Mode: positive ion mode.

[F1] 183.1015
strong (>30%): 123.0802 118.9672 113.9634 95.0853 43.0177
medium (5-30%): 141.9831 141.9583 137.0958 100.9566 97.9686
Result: Likely formula C10H14O3 ([M+H]+, ion C10H15O3+). Some main peaks are unassigned, so the spectrum may be mixed. tR 14.2 min. Energy setting: 20.

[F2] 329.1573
strong (>30%): 329.1567 [C14H26NaO7+ precursor] 255.1202 [C11H20NaO5+] 197.0781 [C8H14NaO4+] 183.0626 [C7H12NaO4+] 137.0571 [C6H10NaO2+] 98.9840
medium (5-30%): 181.0833 [C8H14NaO3+] 174.9921 123.0414 [C5H8NaO2+] 97.0646 [C6H9O+]
Result: Likely formula C14H26O7 ([M+Na]+, ion C14H26NaO7+). A better scan would help confirm this. tR 14.1 min. Energy setting: 20.

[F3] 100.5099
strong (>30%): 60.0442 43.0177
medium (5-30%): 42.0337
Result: Not annotated. tR 13.9 min. Energy setting: 35.

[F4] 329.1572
strong (>30%): 183.0625 [C7H12NaO4+] 123.0414 [C5H8NaO2+] 98.9839
medium (5-30%): 255.1199 [C11H20NaO5+] 197.0781 [C8H14NaO4+] 181.0833 [C8H14NaO3+] 137.0571 [C6H10NaO2+] 123.0802 [C8H11O+] 97.0645 [C6H9O+] 95.0853 [C7H11+]
Result: Likely formula C14H26O7 ([M+Na]+, ion C14H26NaO7+). A better scan would help confirm this. tR 14.2 min. Energy setting: 35.

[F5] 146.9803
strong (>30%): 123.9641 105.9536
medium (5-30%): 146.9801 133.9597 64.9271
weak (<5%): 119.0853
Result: Reads as inorganic or metal-containing ion. tR 14.0 min. Energy setting: 20.

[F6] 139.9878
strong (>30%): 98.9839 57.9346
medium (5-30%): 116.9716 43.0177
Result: Reads as inorganic or metal-containing ion. A better scan would help confirm this. tR 14.2 min. Energy setting: 35.

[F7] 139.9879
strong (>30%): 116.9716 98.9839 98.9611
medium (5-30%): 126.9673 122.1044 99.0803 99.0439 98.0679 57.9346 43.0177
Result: Reads as inorganic or metal-containing ion. tR 14.3 min. Energy setting: 20.

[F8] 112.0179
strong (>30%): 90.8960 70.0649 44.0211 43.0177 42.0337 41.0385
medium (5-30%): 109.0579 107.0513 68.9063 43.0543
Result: Unassigned. tR 14.3 min. Energy setting: 35.

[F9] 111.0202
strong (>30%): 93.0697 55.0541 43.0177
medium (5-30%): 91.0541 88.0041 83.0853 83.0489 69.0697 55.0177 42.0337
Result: Fragments with one fitting formula: 55.0177 C3H3O+, 43.0177 C2H3O+. tR 14.1 min. Energy setting: 20.

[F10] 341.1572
strong (>30%): 209.0780 [C9H14NaO4+] 183.0627 [C7H12NaO4+] 123.0802 [C8H11O+] 121.1011 [C9H13+] 111.0802 [C7H11O+] 109.1009 [C8H13+] 97.0645 [C6H9O+] 95.0853 [C7H11+] 93.0364 75.0258
Result: Likely formula C15H26O7 ([M+Na]+, ion C15H26NaO7+). Another ion of the same compound would help confirm this. The spectrum may be mixed. tR 14.0 min. Energy setting: 35.

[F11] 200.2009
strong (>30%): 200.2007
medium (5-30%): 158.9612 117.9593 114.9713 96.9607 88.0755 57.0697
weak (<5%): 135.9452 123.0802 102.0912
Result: Likely formula C12H25NO ([M+H]+, ion C12H26NO+). tR 14.1 min. Energy setting: 20.

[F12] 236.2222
strong (>30%): 89.0595 45.0334 [C2H5O+]
medium (5-30%): 219.1953 [C12H27O3+] 163.1326 [C8H19O3+] 145.1221 107.0700 [C4H11O3+] 101.0959 [C6H13O+] 83.0853 [C6H11+] 57.0697 [C4H9+] 55.0541 [C4H7+]
Result: Likely 1-[2-(2-butoxyethoxy)ethoxy]butane, CCCCOCCOCCOCCCC (C12H26O3, [M+NH4]+). Likely class: Organooxygen compounds. tR 13.9 min. Energy setting: 20.
Structure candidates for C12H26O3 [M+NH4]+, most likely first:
  1-[2-(2-butoxyethoxy)ethoxy]butane, CCCCOCCOCCOCCCC 0.74
  not listed 0.26

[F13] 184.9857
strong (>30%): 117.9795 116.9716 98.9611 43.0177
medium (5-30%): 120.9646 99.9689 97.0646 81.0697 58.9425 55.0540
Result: Reads as inorganic or metal-containing ion. A better scan would help confirm this. tR 14.0 min. Energy setting: 35.

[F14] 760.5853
strong (>30%): 184.0732 [C5H15NO4P+]
medium (5-30%): 760.5834 [C42H83NO8P+ precursor]
Result: Likely formula C42H82NO8P ([M+H]+, ion C42H83NO8P+). A better scan would help confirm this. tR 14.0 min. Energy setting: 20.

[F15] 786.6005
strong (>30%): 184.0732 [C5H15NO4P+]
medium (5-30%): 786.5992 [C44H85NO8P+ precursor]
Result: Best ion formula, uncertain: C44H85NO8P+. Likely class: Glycerophospholipids. tR 14.0 min. Energy setting: 20.

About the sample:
Species: Homo sapiens
MS platform: Thermo Orbitrap Fusion Lumos Tribrid
Material: CAR-T cells
Health: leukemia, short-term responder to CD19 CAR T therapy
Treatment: rapamycin (mTOR inhibitor)
Method: reversed-phase positive mode
Sample metadata: outcome: Short term responders
Project: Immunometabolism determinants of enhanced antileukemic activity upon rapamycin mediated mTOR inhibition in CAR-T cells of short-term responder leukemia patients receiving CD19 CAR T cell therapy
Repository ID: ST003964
